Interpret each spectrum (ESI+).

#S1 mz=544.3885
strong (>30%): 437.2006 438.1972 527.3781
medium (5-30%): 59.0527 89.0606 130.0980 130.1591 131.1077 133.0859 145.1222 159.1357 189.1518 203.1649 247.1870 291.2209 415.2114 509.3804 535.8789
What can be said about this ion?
Low-mass fragments fit 131.1077 C7H15O2+, 130.1591 C8H20N+, 89.0606 C4H9O2+. Observed at 0.6 min.

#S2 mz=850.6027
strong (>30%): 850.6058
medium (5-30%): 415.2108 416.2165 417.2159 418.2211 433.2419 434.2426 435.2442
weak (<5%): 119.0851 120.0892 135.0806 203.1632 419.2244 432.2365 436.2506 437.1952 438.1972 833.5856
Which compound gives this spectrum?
Low-mass fragments fit 119.0851 C9H11+. Observed at 0.7 min.

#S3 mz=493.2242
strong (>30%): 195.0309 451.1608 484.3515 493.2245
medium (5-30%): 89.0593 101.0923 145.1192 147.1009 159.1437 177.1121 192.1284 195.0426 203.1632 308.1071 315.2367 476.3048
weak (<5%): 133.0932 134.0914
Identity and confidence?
Low-mass fragments fit 89.0593 C4H9O2+. Observed at 1.0 min.

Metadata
Organism: Homo sapiens
Study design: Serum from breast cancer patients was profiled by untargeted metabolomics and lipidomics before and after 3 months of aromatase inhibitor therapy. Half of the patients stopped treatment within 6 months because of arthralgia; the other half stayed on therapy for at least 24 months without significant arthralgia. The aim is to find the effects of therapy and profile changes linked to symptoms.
This injection: treatment: before aromatase inhibitor therapy; material: serum; time: baseline; clinical group: no significant arthralgia, stayed on therapy; method: positive mode
Study: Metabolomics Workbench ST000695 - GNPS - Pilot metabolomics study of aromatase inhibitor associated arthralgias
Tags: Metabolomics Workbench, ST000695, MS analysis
